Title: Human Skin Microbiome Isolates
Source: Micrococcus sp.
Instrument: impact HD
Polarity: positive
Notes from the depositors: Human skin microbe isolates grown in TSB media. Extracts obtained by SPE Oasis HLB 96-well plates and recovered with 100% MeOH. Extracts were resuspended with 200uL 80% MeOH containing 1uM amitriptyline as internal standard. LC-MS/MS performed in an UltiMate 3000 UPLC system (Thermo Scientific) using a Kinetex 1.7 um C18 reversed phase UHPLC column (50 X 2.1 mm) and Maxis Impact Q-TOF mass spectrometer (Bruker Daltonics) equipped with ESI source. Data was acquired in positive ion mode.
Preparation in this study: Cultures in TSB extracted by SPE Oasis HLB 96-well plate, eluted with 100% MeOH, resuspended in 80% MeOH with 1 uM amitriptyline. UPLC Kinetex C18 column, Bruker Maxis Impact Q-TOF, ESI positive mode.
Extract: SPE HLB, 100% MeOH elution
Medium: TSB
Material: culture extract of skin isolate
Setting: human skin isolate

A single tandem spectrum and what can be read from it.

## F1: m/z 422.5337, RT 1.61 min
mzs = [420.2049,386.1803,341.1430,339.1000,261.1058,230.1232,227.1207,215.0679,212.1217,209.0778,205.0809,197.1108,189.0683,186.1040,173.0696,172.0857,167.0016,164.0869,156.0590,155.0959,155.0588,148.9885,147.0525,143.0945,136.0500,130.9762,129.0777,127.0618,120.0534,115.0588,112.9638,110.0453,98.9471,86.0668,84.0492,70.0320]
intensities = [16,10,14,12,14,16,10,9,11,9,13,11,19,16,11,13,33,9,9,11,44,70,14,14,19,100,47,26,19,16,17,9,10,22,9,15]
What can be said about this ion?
Reads as inorganic or metal-containing ion. This scan alone may not settle the call. Confidence 0.77.
